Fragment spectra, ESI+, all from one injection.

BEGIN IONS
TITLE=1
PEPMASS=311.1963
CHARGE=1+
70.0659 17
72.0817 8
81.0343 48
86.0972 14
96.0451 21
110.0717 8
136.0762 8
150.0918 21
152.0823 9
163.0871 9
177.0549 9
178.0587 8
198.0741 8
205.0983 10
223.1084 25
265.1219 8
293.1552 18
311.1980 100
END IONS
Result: Tentative composition C16H27N2O4+. Another ion of the same compound would help confirm this. Elutes at 6.7 min.
Fragment ions: 70.0659 = C4H8N+ | 72.0817 = C4H10N+ | 81.0343 = C5H5O+ | 86.0972 = C5H12N+ | 96.0451 = C5H6NO+ | 136.0762 = C8H10NO+ | 150.0918 = C9H12NO+ | 163.0871 = C9H11N2O+ | 223.1084 = C11H15N2O3+ loss of C5H12O | 311.1980 = precursor

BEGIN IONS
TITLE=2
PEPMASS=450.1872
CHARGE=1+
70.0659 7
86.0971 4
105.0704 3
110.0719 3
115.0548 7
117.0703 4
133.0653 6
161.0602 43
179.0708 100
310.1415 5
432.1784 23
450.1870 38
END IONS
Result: Likely formula C21H27N3O8 ([M+H]+, ion C21H28N3O8+). A better scan would help confirm this. Elutes at 6.7 min.
Fragment ions: 70.0659 = C4H8N+ | 115.0548 = C9H7+ | 117.0703 = C9H9+ | 133.0653 = C9H9O+ | 161.0602 = C10H9O2+ | 179.0708 = C10H11O3+ | 310.1415 = C14H20N3O5+ | 432.1784 = C21H26N3O7+ loss of H2O | 450.1870 = precursor

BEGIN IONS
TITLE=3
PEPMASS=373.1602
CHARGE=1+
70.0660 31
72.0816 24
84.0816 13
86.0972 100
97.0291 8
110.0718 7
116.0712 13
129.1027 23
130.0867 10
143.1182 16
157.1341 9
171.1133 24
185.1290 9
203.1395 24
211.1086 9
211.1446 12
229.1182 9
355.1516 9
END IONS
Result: Tentative composition C16H25N2O8+. Another ion of the same compound would help confirm this. Elutes at 6.7 min.
Fragment ions: 70.0660 = C4H8N+ | 72.0816 = C4H10N+ | 84.0816 = C5H10N+ | 86.0972 = C5H12N+ | 97.0291 = C5H5O2+ | 116.0712 = C5H10NO2+ | 129.1027 = C6H13N2O+ | 130.0867 = C6H12NO2+ | 143.1182 = C7H15N2O+ | 157.1341 = C8H17N2O+ | 171.1133 = C8H15N2O2+ | 185.1290 = C9H17N2O2+ | 203.1395 = C9H19N2O3+ | 211.1086 = C10H15N2O3+ | 211.1446 = C11H19N2O2+ | 355.1516 = C16H23N2O7+ loss of H2O

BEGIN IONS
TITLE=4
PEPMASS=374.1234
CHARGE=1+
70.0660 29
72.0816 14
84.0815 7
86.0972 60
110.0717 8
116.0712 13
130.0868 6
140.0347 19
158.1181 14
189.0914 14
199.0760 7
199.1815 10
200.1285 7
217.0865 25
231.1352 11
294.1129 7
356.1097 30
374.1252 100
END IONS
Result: Small ions: 158.1181 C8H16NO2+, 140.0347 C6H6NO3+, 130.0868 C6H12NO2+, 116.0712 C5H10NO2+, 110.0717 C5H8N3+, 86.0972 C5H12N+, 84.0815 C5H10N+, 72.0816 C4H10N+, 70.0660 C4H8N+. Formula: undetermined. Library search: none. Elutes at 6.7 min.

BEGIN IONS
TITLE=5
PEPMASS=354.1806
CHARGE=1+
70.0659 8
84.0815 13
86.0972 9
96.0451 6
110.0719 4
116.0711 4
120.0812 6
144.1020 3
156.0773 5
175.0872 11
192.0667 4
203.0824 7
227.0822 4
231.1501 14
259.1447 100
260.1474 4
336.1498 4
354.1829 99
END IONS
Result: Tentative composition C20H24N3O3+. Elutes at 6.7 min.
Fragment ions: 70.0659 = C4H8N+ | 84.0815 = C5H10N+ | 86.0972 = C5H12N+ | 96.0451 = C5H6NO+ | 110.0719 = C5H8N3+ | 116.0711 = C5H10NO2+ | 120.0812 = C8H10N+ | 156.0773 = C6H10N3O2+ | 175.0872 = C10H11N2O+ | 203.0824 = C11H11N2O2+ | 227.0822 = C13H11N2O2+ | 231.1501 = C14H19N2O+ | 259.1447 = C15H19N2O2+ loss of C5H5NO | 354.1829 = precursor

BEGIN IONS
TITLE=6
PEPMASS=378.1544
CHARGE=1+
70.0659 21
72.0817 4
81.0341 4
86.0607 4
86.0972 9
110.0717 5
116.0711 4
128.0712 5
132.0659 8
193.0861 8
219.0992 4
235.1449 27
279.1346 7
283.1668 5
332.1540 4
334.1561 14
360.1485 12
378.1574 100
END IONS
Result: Small ions: 132.0659 C5H10NO3+, 128.0712 C6H10NO2+, 116.0711 C5H10NO2+, 110.0717 C5H8N3+, 86.0972 C5H12N+, 86.0607 C4H8NO+, 81.0341 C5H5O+, 72.0817 C4H10N+, 70.0659 C4H8N+. Formula: undetermined. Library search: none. Elutes at 6.7 min.

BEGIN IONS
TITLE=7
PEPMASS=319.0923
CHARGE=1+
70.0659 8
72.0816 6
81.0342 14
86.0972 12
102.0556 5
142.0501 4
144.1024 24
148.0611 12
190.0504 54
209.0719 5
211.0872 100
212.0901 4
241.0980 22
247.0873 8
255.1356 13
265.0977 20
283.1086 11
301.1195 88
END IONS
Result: Precursor loses C5H7NO3 to 190.0504. Small ions: 148.0611 C5H10NO4+, 144.1024 C7H14NO2+, 86.0972 C5H12N+, 81.0342 C5H5O+, 72.0816 C4H10N+, 70.0659 C4H8N+. Formula: undetermined. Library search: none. Elutes at 6.7 min.

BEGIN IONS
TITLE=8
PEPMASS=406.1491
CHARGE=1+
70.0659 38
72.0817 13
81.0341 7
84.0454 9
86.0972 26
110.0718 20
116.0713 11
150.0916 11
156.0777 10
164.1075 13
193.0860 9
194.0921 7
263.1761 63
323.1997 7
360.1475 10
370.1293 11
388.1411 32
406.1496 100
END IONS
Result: Precursor loses H2O to 388.1411, 2 H2O to 370.1293. Small ions: 164.1075 C10H14NO+, 156.0777 C6H10N3O2+, 150.0916 C9H12NO+, 116.0713 C5H10NO2+, 110.0718 C5H8N3+, 86.0972 C5H12N+, 84.0454 C4H6NO+, 81.0341 C5H5O+, 72.0817 C4H10N+, 70.0659 C4H8N+. Formula: undetermined. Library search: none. Elutes at 6.7 min.

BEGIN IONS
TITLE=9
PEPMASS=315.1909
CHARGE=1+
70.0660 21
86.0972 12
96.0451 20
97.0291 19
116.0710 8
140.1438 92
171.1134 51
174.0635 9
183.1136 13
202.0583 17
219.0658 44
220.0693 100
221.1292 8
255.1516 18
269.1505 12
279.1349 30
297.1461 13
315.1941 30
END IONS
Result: Precursor loses C2H6O to 269.1505. Small ions: 171.1134 C8H15N2O2+, 140.1438 C9H18N+, 116.0710 C5H10NO2+, 97.0291 C5H5O2+, 96.0451 C5H6NO+, 86.0972 C5H12N+, 70.0660 C4H8N+. Formula: undetermined. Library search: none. Elutes at 6.7 min.

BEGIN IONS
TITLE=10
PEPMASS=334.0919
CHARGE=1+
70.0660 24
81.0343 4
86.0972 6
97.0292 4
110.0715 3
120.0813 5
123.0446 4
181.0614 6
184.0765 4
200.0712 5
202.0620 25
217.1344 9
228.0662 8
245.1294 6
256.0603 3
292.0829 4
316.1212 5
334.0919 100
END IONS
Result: Likely metal adduct ion. Elutes at 6.7 min.

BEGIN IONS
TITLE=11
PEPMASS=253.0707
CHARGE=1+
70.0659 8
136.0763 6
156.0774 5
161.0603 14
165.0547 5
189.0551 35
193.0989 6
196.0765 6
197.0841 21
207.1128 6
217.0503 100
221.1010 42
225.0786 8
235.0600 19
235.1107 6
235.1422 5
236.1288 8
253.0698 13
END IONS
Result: Tentative composition C12H13O6+. Another ion of the same compound would help confirm this. Elutes at 6.7 min.
Fragment ions: 161.0603 = C10H9O2+ loss of C2H4O4 | 165.0547 = C9H9O3+ loss of C3H4O3 | 189.0551 = C11H9O3+ loss of CH2O2 + H2O | 217.0503 = C12H9O4+ loss of 2 H2O | 253.0698 = precursor

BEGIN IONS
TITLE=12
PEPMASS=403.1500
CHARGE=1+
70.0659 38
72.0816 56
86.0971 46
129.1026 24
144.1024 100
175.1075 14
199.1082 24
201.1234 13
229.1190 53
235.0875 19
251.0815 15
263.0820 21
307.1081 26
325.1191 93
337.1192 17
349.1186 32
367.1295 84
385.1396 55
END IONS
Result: Precursor loses 2 H2O to 367.1295. Tentative formulas, best first: C20H23N2O7+ 0.89. If right, neutral C20H22N2O7, [M+H]+. If C20H23N2O7+: main product ions: 385.1396 C20H21N2O6+, 367.1295 C20H19N2O5+, 349.1186 C20H17N2O4+, 337.1192 C19H17N2O4+, 325.1191 C18H17N2O4+, 307.1081 C18H15N2O3+, 235.0875 C15H11N2O+, 229.1190 C10H17N2O4+, 201.1234 C9H17N2O3+, 199.1082 C9H15N2O3+, 144.1024 C7H14NO2+, 129.1026 C6H13N2O+, 86.0971 C5H12N+, 72.0816 C4H10N+, 70.0659 C4H8N+. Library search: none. Elutes at 6.7 min.

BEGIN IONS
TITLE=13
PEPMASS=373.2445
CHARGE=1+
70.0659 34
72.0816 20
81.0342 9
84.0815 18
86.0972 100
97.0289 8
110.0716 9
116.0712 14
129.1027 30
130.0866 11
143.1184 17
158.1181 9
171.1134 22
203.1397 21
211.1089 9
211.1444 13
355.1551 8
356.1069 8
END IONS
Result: Tentative composition C17H33N4O5+. Elutes at 6.7 min.
Fragment ions: 70.0659 = C4H8N+ | 72.0816 = C4H10N+ | 81.0342 = C5H5O+ | 84.0815 = C5H10N+ | 86.0972 = C5H12N+ | 97.0289 = C5H5O2+ | 110.0716 = C5H8N3+ | 116.0712 = C5H10NO2+ | 129.1027 = C6H13N2O+ | 130.0866 = C6H12NO2+ | 143.1184 = C7H15N2O+ | 158.1181 = C8H16NO2+ | 171.1134 = C8H15N2O2+ | 203.1397 = C9H19N2O3+ | 211.1089 = C10H15N2O3+ | 211.1444 = C11H19N2O2+

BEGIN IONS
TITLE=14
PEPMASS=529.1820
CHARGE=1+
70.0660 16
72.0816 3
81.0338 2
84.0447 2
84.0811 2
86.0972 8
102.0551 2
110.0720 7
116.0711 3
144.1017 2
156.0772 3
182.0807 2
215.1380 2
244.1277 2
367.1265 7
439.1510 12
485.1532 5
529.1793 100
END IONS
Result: Small ions: 156.0772 C6H10N3O2+, 116.0711 C5H10NO2+, 110.0720 C5H8N3+, 102.0551 C4H8NO2+, 86.0972 C5H12N+, 84.0811 C5H10N+, 84.0447 C4H6NO+, 81.0338 C5H5O+, 72.0816 C4H10N+, 70.0660 C4H8N+. Formula: undetermined. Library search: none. Elutes at 6.7 min.

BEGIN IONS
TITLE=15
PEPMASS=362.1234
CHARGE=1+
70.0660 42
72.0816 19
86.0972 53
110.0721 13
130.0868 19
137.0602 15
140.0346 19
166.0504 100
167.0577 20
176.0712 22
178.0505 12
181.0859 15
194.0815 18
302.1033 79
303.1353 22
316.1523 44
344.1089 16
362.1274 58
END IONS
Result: Precursor loses C2H4O2 to 302.1033. Small ions: 140.0346 C6H6NO3+, 130.0868 C6H12NO2+, 110.0721 C5H8N3+, 86.0972 C5H12N+, 72.0816 C4H10N+, 70.0660 C4H8N+. Formula: undetermined. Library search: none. Elutes at 6.7 min.

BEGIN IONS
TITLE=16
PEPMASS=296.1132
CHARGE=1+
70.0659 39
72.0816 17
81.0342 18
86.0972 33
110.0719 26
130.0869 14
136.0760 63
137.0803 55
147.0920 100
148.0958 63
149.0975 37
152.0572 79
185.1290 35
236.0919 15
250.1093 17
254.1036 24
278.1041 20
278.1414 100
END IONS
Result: Likely formula C14H17NO6 ([M+H]+, ion C14H18NO6+). Elutes at 6.7 min.

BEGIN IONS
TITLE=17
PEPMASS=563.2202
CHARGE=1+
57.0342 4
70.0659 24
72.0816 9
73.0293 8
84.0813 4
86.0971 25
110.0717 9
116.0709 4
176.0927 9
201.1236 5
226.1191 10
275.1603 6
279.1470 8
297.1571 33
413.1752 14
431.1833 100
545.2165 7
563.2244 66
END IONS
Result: Small ions: 110.0717 C5H8N3+, 86.0971 C5H12N+, 73.0293 C3H5O2+, 72.0816 C4H10N+, 70.0659 C4H8N+. Formula: undetermined. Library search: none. Elutes at 6.7 min.

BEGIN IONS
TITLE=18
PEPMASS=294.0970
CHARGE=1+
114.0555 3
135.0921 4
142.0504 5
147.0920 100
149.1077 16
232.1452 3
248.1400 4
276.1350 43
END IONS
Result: Tentative composition C14H16NO6+. Another ion of the same compound would help confirm this. Some main peaks are unassigned, so the spectrum may be mixed. Elutes at 6.7 min.

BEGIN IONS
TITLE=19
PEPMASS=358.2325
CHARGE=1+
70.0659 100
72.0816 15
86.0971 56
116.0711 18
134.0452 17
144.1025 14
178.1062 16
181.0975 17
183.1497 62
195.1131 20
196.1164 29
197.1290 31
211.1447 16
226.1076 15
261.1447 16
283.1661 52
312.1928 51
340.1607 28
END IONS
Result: Precursor loses C2H6O to 312.1928. Small ions: 144.1025 C7H14NO2+, 116.0711 C5H10NO2+, 86.0971 C5H12N+, 72.0816 C4H10N+, 70.0659 C4H8N+. Formula: undetermined. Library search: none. Elutes at 6.7 min.

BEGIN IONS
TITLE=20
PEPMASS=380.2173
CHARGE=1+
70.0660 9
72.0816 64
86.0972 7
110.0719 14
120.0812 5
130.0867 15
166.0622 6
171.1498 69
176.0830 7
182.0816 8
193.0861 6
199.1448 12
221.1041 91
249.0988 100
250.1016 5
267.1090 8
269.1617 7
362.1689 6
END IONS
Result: Small ions: 171.1498 C9H19N2O+, 130.0867 C6H12NO2+, 110.0719 C5H8N3+, 86.0972 C5H12N+, 72.0816 C4H10N+, 70.0660 C4H8N+. Formula: undetermined. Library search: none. Elutes at 6.7 min.

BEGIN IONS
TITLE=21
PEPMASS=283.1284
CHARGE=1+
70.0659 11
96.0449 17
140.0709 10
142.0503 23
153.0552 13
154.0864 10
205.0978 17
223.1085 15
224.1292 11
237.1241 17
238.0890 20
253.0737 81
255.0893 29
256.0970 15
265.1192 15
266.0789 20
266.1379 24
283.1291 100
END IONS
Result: Tentative composition C13H19N2O5+. A better scan would help confirm this. Elutes at 6.7 min.

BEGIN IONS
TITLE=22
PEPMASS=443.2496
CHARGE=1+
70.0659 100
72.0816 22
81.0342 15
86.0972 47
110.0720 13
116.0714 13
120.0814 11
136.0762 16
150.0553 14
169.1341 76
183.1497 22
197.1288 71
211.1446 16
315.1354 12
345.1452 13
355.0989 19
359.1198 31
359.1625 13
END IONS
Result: Tentative composition C20H35N4O7+. Another ion of the same compound would help confirm this. Elutes at 6.7 min.
Fragment ions: 70.0659 = C4H8N+ | 72.0816 = C4H10N+ | 81.0342 = C5H5O+ | 86.0972 = C5H12N+ | 110.0720 = C5H8N3+ | 116.0714 = C5H10NO2+ | 120.0814 = C8H10N+ | 136.0762 = C8H10NO+ | 150.0553 = C8H8NO2+ | 169.1341 = C9H17N2O+ | 183.1497 = C10H19N2O+ | 197.1288 = C10H17N2O2+ | 211.1446 = C11H19N2O2+ | 315.1354 = C17H19N2O4+

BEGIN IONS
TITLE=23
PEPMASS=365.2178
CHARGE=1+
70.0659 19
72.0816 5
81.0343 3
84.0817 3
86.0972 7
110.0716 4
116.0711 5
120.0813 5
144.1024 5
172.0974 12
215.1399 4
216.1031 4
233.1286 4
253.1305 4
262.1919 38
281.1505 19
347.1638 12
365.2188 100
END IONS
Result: Tentative composition C18H29N4O4+. Elutes at 6.7 min.
Fragment ions: 70.0659 = C4H8N+ | 72.0816 = C4H10N+ | 81.0343 = C5H5O+ | 84.0817 = C5H10N+ | 86.0972 = C5H12N+ | 110.0716 = C5H8N3+ | 116.0711 = C5H10NO2+ | 120.0813 = C8H10N+ | 144.1024 = C7H14NO2+ | 172.0974 = C8H14NO3+ | 215.1399 = C10H19N2O3+ | 216.1031 = C13H14NO2+ | 233.1286 = C13H17N2O2+ | 253.1305 = C11H17N4O3+ | 262.1919 = C15H24N3O+ | 281.1505 = C14H21N2O4+ loss of C4H8N2 | 365.2188 = precursor

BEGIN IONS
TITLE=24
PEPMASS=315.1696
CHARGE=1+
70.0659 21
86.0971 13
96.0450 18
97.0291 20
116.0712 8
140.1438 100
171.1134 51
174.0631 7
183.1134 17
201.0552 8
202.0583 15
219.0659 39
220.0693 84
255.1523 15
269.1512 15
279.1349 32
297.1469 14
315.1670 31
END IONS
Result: Small ions: 171.1134 C8H15N2O2+, 140.1438 C9H18N+, 116.0712 C5H10NO2+, 97.0291 C5H5O2+, 96.0450 C5H6NO+, 86.0971 C5H12N+, 70.0659 C4H8N+. Formula: undetermined. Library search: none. Elutes at 6.7 min.

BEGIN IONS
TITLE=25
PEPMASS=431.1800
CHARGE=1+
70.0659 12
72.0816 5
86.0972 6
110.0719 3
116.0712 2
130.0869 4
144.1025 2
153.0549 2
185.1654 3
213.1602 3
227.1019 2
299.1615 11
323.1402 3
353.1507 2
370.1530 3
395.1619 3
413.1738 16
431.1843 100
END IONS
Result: Tentative composition C22H27N2O7+. Elutes at 6.7 min.
Fragment ions: 70.0659 = C4H8N+ | 72.0816 = C4H10N+ | 86.0972 = C5H12N+ | 116.0712 = C5H10NO2+ | 130.0869 = C6H12NO2+ | 144.1025 = C7H14NO2+ | 153.0549 = C8H9O3+ | 185.1654 = C10H21N2O+ | 213.1602 = C11H21N2O2+ | 299.1615 = C14H23N2O5+ | 323.1402 = C19H19N2O3+ | 353.1507 = C20H21N2O4+ loss of C2H6O3 | 370.1530 = C20H22N2O5+• | 395.1619 = C22H23N2O5+ loss of 2 H2O | 413.1738 = C22H25N2O6+ loss of H2O | 431.1843 = precursor

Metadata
Source given for the study: cereal vinegar sediment (food)
Acquired on: Q Exactive HF-X
Preparation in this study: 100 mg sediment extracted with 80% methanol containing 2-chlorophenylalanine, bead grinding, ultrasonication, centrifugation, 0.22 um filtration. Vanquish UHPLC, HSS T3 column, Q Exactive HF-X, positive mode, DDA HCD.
Extract: 80% methanol
Method: positive mode, HSS T3, Q Exactive HF-X
Material: cereal vinegar sediment
Data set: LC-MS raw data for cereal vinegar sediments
